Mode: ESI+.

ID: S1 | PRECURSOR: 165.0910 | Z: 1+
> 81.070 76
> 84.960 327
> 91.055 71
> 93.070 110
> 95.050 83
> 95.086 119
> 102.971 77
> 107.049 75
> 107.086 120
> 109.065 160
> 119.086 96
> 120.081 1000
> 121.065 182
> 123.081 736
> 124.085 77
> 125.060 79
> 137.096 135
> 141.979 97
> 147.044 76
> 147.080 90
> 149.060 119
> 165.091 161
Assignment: Losses from the precursor: CO to 137.096. By mass alone: 137.096 C9H13O+, 125.060 C7H9O2+, 121.065 C8H9O+, 120.081 C8H10N+, 119.086 C9H11+, 109.065 C7H9O+, 107.086 C8H11+, 107.049 C7H7O+, 95.086 C7H11+, 95.050 C6H7O+, 93.070 C7H9+, 91.055 C7H7+, 81.070 C6H9+. Commonly read as 120.081 (phenylalanine immonium), though other structures fit. Observed at 1.1 min.

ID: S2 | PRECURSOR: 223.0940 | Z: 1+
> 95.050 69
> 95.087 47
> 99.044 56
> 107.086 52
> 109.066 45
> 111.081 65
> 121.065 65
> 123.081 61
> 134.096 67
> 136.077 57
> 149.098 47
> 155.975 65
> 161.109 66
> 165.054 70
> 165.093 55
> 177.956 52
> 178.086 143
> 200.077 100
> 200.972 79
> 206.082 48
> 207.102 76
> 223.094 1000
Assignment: By mass alone: 111.081 C7H11O+, 107.086 C8H11+, 99.044 C5H7O2+, 95.050 C6H7O+. Observed at 1.1 min.

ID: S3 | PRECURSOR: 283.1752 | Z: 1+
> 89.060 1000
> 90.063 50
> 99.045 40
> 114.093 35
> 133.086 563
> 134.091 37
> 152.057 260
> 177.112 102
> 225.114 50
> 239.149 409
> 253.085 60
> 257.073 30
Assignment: Likely Hexaethylene glycol, OCCOCCOCCOCCOCCOCCO (C12H26O7, [M+H]+). Class: Organooxygen compounds. A better scan would help confirm this. (p = 0.82). Observed at 1.1 min.
Peak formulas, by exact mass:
  89.060 C4H9O2+ (*CCOCCO)
  99.045 C5H7O2+
  133.086 C6H13O3+ (*CCOCCOCCO)
  177.112 C8H17O4+ (*CCOCCOCCOCCO)
  239.149 C10H23O6+
Ranked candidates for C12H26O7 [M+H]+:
  82% Hexaethylene glycol, OCCOCCOCCOCCOCCOCCO
  18% none of these

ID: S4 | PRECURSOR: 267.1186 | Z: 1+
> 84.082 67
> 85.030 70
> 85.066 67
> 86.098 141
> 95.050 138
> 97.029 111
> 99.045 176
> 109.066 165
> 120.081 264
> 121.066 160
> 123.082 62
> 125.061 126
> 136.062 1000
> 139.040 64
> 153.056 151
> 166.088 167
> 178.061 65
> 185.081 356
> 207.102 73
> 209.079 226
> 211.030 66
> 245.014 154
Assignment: Not annotated. Observed at 1.1 min.

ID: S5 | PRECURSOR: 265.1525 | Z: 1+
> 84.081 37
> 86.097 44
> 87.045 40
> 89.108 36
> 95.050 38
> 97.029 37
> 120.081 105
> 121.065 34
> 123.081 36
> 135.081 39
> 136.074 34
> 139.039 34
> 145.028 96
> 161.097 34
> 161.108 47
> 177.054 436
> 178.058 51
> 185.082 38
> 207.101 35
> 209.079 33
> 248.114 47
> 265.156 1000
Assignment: By mass alone: 97.029 C5H5O2+, 95.050 C6H7O+, 89.108 C4H13N2+, 87.045 C4H7O2+, 86.097 C5H12N+, 84.081 C5H10N+. Observed at 1.1 min.

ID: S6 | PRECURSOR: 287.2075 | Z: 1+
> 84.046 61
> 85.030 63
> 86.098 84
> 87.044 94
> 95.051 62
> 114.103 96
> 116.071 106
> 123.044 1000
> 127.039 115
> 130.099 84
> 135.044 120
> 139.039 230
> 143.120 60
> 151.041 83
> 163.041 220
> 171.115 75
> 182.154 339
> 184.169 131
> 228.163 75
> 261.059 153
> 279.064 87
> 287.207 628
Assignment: By mass alone: 116.071 C5H10NO2+, 87.044 C4H7O2+. Observed at 1.2 min.

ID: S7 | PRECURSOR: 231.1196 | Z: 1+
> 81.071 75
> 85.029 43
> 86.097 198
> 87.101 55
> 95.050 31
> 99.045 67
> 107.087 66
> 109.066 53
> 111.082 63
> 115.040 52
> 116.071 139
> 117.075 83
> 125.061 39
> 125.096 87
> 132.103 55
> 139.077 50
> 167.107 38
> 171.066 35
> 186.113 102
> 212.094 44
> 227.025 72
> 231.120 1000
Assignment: Unassigned. Observed at 1.2 min.

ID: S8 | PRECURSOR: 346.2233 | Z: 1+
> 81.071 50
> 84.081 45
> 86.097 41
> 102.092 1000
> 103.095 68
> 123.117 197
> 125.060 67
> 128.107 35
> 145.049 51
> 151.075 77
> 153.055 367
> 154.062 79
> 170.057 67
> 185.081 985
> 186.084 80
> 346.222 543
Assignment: C17H32NO6+; most likely C17H31NO6 as [M+H]+. No structure assigned. A better scan would help confirm this. (p = 0.90). Observed at 1.2 min.
Peak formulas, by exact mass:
  81.071 C6H9+
  84.081 C5H10N+
  86.097 C5H12N+
  102.092 C5H12NO+
  123.117 C9H15+
  125.060 C7H9O2+
  145.049 C6H9O4+
  151.075 C9H11O2+
  153.055 C8H9O3+
  185.081 C9H13O4+
  346.222 C17H32NO6+ precursor
Ranked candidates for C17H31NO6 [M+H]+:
  14% CC1(C)CC(OC(=O)CCC(=O)OCCO)CC(C)(C)N1CCO (in silico)
  5% CC1(C)CC(OCCOC(=O)CCC(=O)O)CC(C)(C)N1CCO (in silico)
  81% none of these

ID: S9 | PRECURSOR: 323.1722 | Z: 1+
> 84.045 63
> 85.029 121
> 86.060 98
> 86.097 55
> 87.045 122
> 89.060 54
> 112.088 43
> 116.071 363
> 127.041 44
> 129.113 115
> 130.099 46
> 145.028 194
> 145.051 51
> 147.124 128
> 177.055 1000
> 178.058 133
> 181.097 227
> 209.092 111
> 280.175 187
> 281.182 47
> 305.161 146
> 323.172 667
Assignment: C15H23N4O4+; most likely C15H22N4O4 as [M+H]+. No structure assigned. (p = 0.77). Observed at 1.2 min.
Peak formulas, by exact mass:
  84.045 C4H6NO+
  85.029 C4H5O2+
  86.060 C4H8NO+
  86.097 C5H12N+
  87.045 C4H7O2+
  116.071 C5H10NO2+
  129.113 C5H13N4+
  145.028 C9H5O2+
  145.051 C7H5N4+
  147.124 C5H15N4O+
  177.055 C10H9O3+
  181.097 C9H13N2O2+
  209.092 C10H13N2O3+
  305.161 C15H21N4O3+
  323.172 C15H23N4O4+ precursor

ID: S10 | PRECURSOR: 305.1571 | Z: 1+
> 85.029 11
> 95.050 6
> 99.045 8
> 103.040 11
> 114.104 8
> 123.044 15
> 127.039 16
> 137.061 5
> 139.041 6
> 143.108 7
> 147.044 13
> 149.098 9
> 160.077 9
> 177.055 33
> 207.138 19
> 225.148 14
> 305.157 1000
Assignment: Composition C12H26NaO7+; not identified further. This ion alone may not settle the call. Observed at 1.3 min.

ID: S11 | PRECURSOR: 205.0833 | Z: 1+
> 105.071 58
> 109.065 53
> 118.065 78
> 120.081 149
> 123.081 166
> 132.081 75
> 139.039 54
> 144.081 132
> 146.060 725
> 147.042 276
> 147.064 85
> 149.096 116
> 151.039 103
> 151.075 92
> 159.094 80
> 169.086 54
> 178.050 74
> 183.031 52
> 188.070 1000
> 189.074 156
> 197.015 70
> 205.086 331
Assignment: By mass alone: 139.039 C7H7O3+, 132.081 C9H10N+, 109.065 C7H9O+. Observed at 1.4 min.

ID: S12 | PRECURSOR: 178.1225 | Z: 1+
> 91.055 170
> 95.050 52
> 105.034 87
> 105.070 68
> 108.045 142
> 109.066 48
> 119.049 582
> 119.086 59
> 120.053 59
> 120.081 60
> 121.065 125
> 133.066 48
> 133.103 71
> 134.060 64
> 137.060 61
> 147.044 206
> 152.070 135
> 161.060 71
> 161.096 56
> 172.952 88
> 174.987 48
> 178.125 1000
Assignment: Losses from the precursor: C3H9N to 119.049. By mass alone: 121.065 C8H9O+, 120.081 C8H10N+, 119.086 C9H11+, 108.045 C6H6NO+, 105.070 C8H9+, 95.050 C6H7O+, 91.055 C7H7+. Commonly read as 91.055 (benzyl or tropylium), though other structures fit. Observed at 1.4 min.

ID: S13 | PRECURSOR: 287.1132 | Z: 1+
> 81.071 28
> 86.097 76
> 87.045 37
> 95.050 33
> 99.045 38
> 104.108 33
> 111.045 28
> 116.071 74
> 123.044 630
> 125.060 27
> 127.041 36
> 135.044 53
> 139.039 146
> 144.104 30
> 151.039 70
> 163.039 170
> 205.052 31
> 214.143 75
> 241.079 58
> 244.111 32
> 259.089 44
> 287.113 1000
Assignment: By mass alone: 139.039 C7H7O3+, 123.044 C7H7O2+, 116.071 C5H10NO2+, 86.097 C5H12N+. Observed at 1.4 min.

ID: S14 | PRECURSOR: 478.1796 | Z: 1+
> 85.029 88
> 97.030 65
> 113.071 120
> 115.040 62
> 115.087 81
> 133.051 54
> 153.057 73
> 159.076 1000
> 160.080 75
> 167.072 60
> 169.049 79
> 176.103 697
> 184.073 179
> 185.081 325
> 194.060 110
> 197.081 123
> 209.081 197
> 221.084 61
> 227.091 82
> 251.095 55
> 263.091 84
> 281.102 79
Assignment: By mass alone: 159.076 C6H11N2O3+, 115.087 C5H11N2O+, 113.071 C5H9N2O+, 85.029 C4H5O2+. Observed at 1.5 min.

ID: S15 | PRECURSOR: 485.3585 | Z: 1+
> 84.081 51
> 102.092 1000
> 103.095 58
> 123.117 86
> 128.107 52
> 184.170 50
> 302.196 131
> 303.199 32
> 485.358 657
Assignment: Likely CC1(C)CC(OC(=O)CCC(=O)OC2CC(C)(C)N(CCO)C(C)(C)C2)CC(C)(C)N1CCO (C26H48N2O6, [M+H]+). Class: Piperidines. (p = 0.72). Observed at 1.5 min.
Peak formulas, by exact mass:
  84.081 C5H10N+ tetrahydropyridinium (piperidine type)
  102.092 C5H12NO+
  123.117 C9H15+
  128.107 C7H14NO+
  184.170 C11H22NO+ (*C1CC(C)(C)N(CCO)C(C)(C)C1)
  302.196 C15H28NO5+ (*OC(=O)CCC(=O)OC1CC(C)(C)N(CCO)C(C)(C)C1)
  485.358 C26H49N2O6+ precursor
Ranked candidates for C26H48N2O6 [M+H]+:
  72% CC1(C)CC(OC(=O)CCC(=O)OC2CC(C)(C)N(CCO)C(C)(C)C2)CC(C)(C)N1CCO
  4% CCON1C(C)(C)CC(OC(=O)CCC(=O)OC2CC(C)(C)N(OCC)C(C)(C)C2)CC1(C)C
  24% none of these

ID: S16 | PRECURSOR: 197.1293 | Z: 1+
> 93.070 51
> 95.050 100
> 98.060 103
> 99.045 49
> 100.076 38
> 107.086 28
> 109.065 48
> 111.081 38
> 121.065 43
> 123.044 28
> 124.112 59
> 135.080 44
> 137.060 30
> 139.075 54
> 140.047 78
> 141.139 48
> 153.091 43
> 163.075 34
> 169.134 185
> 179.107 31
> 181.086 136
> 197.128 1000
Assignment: Ion formula probably C10H17N2O2+. May be an in-source fragment. (p = 0.83). Observed at 1.5 min.
Peak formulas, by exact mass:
  93.070 C7H9+
  95.050 C6H7O+
  98.060 C5H8NO+
  99.045 C5H7O2+
  100.076 C5H10NO+
  107.086 C8H11+
  109.065 C7H9O+
  111.081 C7H11O+
  121.065 C8H9O+
  123.044 C7H7O2+
  124.112 C8H14N+
  135.080 C9H11O+
  137.060 C8H9O2+
  139.075 C8H11O2+
  141.139 C8H17N2+
  153.091 C9H13O2+
  169.134 C9H17N2O+
  197.128 C10H17N2O2+ precursor

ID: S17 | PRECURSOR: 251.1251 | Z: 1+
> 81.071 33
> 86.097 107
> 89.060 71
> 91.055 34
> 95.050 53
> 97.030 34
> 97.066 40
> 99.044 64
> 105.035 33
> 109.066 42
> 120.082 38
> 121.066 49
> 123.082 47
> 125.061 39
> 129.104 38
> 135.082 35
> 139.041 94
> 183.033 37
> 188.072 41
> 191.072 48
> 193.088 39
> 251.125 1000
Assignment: By mass alone: 99.044 C5H7O2+, 89.060 C4H9O2+, 86.097 C5H12N+. Commonly read as 89.060 (polyethylene glycol unit), 86.097 (leucine or isoleucine immonium), though other structures fit. Observed at 1.6 min.

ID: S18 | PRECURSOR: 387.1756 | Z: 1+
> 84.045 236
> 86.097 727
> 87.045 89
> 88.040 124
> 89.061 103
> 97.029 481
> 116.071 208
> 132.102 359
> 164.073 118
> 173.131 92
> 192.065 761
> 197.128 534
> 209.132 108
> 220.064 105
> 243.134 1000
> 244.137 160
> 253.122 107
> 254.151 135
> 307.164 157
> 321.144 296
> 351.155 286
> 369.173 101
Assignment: Ion formula probably C17H27N2O8+. (p = 0.64). Observed at 1.6 min.
Peak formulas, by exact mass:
  84.045 C4H6NO+
  86.097 C5H12N+
  88.040 C3H6NO2+
  97.029 C5H5O2+
  116.071 C5H10NO2+
  132.102 C6H14NO2+
  192.065 C10H10NO3+
  197.128 C10H17N2O2+
  209.132 C16H17+
  243.134 C11H19N2O4+
  254.151 C14H22O4+•
  321.144 C16H21N2O5+
  351.155 C17H23N2O6+

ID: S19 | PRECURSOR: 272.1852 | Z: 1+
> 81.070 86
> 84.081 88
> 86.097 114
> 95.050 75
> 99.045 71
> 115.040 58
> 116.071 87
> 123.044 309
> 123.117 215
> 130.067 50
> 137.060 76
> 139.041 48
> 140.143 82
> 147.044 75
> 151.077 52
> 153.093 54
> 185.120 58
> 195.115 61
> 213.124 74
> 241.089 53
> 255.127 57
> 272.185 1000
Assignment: C14H26NO4+; most likely C14H25NO4 as [M+H]+. No structure assigned. (p = 0.84). Observed at 1.6 min.
Peak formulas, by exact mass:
  81.070 C6H9+
  84.081 C5H10N+
  86.097 C5H12N+
  95.050 C6H7O+
  99.045 C5H7O2+
  116.071 C5H10NO2+
  123.044 C7H7O2+
  123.117 C9H15+
  137.060 C8H9O2+
  140.143 C9H18N+
  147.044 C9H7O2+
  185.120 C13H15N+•
  272.185 C14H26NO4+ precursor
Ranked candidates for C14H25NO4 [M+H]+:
  11% CC1(C)CC(OC(=O)CCCC(=O)O)CC(C)(C)N1
  89% none of these

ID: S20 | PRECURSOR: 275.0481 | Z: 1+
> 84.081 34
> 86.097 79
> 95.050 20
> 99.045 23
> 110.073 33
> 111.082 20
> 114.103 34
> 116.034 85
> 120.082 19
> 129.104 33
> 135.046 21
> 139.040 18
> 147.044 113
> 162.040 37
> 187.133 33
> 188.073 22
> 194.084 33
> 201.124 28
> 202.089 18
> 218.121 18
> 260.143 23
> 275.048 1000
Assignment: Tentatively Ensulizole, O=S(=O)(O)c1ccc2nc(-c3ccccc3)[nH]c2c1 (C13H10N2O3S, [M+H]+). Observed at 1.6 min.

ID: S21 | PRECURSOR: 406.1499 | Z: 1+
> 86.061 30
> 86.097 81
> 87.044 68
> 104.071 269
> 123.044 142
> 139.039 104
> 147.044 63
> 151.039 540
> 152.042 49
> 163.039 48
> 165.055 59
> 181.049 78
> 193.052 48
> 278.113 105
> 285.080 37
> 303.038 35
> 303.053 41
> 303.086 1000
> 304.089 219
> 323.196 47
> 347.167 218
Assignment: C20H24NO8+; most likely C20H23NO8 as [M+H]+. No structure assigned. (p = 0.74). Observed at 1.6 min.
Peak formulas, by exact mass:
  86.097 C5H12N+
  87.044 C4H7O2+
  104.071 C4H10NO2+
  123.044 C7H7O2+
  139.039 C7H7O3+
  147.044 C9H7O2+
  151.039 C8H7O3+
  163.039 C9H7O3+
  165.055 C9H9O3+
  181.049 C9H9O4+
  303.086 C16H15O6+
Ranked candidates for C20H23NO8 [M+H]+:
  14% O=C(O)CCCNCc1c(O)cc(O)c2c1OC(c1ccc(O)c(O)c1)C(O)C2 (in silico)
  86% none of these

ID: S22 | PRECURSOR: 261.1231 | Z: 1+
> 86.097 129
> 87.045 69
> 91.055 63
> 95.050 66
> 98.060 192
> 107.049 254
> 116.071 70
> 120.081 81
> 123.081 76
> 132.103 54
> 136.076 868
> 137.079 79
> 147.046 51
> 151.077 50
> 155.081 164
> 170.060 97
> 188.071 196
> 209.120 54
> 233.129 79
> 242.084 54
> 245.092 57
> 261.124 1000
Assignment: Tentatively cyclo(tyrosyl-prolyl), O=C1NC(Cc2ccc(O)cc2)C(=O)N2CCCC12 or a related isomer (C14H16N2O3, [M+H]+). (p = 0.62). Observed at 1.6 min.
Peak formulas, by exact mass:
  86.097 C5H12N+
  87.045 C4H7O2+
  91.055 C7H7+
  95.050 C6H7O+
  98.060 C5H8NO+
  107.049 C7H7O+
  116.071 C5H10NO2+
  120.081 C8H10N+
  136.076 C8H10NO+
  155.081 C7H11N2O2+
  170.060 C11H8NO+
  188.071 C11H10NO2+
  233.129 C13H17N2O2+
  245.092 C13H13N2O3+
  261.124 C14H17N2O3+ precursor
Ranked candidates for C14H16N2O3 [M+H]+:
  62% cyclo(tyrosyl-prolyl), O=C1NC(Cc2ccc(O)cc2)C(=O)N2CCCC12
  7% O=C1NC2CCCN(C2=O)C1Cc1ccc(O)cc1
  31% none of these

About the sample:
Source given for the study: environmental samples
Instrument: Q-Exactive
Preparation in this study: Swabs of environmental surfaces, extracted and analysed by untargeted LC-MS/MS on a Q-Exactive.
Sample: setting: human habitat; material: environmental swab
Project: MS Human Habitat Group 2
Accession: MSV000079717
